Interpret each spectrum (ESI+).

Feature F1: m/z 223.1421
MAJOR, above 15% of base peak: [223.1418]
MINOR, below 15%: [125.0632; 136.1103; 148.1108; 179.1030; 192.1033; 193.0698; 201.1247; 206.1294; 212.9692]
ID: Tentative composition C10H20N2NaO2+. This ion alone may not settle the call. It comes off at 1.3 min.

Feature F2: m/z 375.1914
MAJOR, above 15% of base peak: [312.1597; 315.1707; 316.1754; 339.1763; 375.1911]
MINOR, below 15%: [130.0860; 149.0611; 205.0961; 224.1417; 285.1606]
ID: C20H27N2O5+; most likely C20H26N2O5 as [M+H]+. No structure assigned. Estimated probability 0.70. It comes off at 2.5 min.
Assigned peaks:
m/z 130.0860 C6H12NO2+
m/z 224.1417 C13H20O3+•
m/z 285.1606 C17H21N2O2+ loss of C3H6O3
m/z 312.1597 C19H22NO3+ loss of CH5NO2
m/z 315.1707 C18H23N2O3+ loss of C2H4O2
m/z 375.1911 C20H27N2O5+ (precursor)

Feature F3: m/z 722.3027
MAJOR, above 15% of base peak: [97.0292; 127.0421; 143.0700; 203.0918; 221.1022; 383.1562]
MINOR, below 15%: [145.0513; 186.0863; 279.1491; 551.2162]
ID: Small ions: 145.0513 C7H5N4+, 97.0292 C5H5O2+. No formula scored well. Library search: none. It comes off at 1.8 min.

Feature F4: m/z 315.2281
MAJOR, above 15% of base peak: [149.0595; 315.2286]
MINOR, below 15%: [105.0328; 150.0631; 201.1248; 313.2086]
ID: Tentative composition C16H31N2O4+. The call may need more than this one scan. Estimated probability 0.75. It comes off at 2.6 min.
Assigned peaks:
m/z 105.0328 C7H5O+
m/z 149.0595 C9H9O2+
m/z 315.2286 C16H31N2O4+ (precursor)

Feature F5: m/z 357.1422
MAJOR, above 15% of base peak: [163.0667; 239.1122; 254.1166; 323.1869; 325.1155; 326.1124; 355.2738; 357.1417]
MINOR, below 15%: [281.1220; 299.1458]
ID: Tentative composition C17H22N2NaO5+. This ion alone may not settle the call. It comes off at 3.3 min.

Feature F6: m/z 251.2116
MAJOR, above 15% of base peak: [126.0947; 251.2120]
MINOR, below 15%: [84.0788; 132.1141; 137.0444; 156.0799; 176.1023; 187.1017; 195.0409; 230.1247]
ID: No formula scored well. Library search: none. It comes off at 2.5 min.

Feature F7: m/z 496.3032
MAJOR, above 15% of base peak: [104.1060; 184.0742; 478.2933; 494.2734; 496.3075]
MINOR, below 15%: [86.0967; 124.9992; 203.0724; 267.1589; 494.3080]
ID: Tentatively the lipid PC 15:0 (C23H46NO8P, [M+H]+). Estimated probability 0.58. It comes off at 3.3 min.
Assigned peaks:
m/z 86.0967 C5H12N+
m/z 124.9992 C2H6O4P+
m/z 184.0742 C5H15NO4P+
m/z 267.1589 C15H23O4+
m/z 478.2933 C23H45NO7P+ loss of H2O
m/z 496.3075 C23H47NO8P+ (precursor)

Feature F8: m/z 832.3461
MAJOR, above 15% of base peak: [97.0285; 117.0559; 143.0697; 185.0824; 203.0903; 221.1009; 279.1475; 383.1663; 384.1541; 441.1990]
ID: Small ions: 97.0285 C5H5O2+. No formula scored well. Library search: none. It comes off at 2.0 min.

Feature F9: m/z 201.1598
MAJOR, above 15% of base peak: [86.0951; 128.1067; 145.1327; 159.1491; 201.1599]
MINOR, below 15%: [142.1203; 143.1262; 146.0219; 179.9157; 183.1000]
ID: C10H21N2O2+; most likely C10H20N2O2 as [M+H]+. No structure assigned. Likely class: Carboxylic acids and derivatives. Estimated probability 0.89. It comes off at 1.5 min.
Structure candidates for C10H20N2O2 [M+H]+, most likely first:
CCC(=O)NCCCCCNC(C)=O (in silico): 0.11
none of these: 0.89
Assigned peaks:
m/z 128.1067 C7H14NO+ loss of C3H7NO
m/z 145.1327 C7H17N2O+ loss of C3H4O
m/z 159.1491 C8H19N2O+ loss of C2H2O
m/z 201.1599 C10H21N2O2+ (precursor)

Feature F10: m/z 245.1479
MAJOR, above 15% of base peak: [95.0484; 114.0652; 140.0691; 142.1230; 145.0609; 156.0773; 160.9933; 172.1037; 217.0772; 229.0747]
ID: Small ions: 145.0609 C5H9N2O3+, 142.1230 C8H16NO+. No formula scored well. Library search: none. It comes off at 1.2 min.

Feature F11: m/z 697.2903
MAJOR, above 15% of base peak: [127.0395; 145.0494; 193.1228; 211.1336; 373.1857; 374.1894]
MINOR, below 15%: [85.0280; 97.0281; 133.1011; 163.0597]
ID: Tentative composition C30H49O18+. Estimated probability 0.59. It comes off at 3.4 min.
Assigned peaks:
m/z 85.0280 C4H5O2+
m/z 97.0281 C5H5O2+
m/z 127.0395 C6H7O3+
m/z 133.1011 C10H13+
m/z 145.0494 C6H9O4+
m/z 163.0597 C6H11O5+
m/z 193.1228 C12H17O2+
m/z 211.1336 C12H19O3+
m/z 373.1857 C18H29O8+

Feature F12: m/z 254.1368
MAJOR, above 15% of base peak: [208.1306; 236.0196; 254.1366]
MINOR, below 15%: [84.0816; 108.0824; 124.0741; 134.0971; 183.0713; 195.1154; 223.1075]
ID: Tentative composition C11H21NNaO4+. This ion alone may not settle the call. It comes off at 2.4 min.

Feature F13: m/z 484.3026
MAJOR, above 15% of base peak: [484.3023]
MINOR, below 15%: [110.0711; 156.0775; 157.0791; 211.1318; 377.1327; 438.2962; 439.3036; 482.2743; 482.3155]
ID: Precursor loses CH2O2 to 438.2962. Tentative formulas, best first: C24H42N3O7+ (score 0.58, explains 51%). Top candidate: [M+H]+ of C24H41N3O7. Under C24H42N3O7+: peaks explained: 438.2962 C23H40N3O5+, 156.0775 C6H10N3O2+, 110.0711 C5H8N3+. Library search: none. It comes off at 3.3 min.

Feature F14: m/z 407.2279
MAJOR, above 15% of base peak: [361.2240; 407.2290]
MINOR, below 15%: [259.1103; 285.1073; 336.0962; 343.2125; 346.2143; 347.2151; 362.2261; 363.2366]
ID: Precursor loses CH2O2 + H2O to 343.2125. No formula scored well. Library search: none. It comes off at 2.3 min.

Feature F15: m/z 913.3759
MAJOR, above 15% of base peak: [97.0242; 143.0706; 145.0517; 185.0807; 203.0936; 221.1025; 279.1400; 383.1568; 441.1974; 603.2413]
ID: Small ions: 143.0706 C7H11O3+. No formula scored well. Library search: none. It comes off at 2.0 min.

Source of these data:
Organism or sample type: Homo sapiens
Instrument: maXis
Material: feces
Data set: Danone fermentation study
Tags: fecal, fermentation, fermented foods
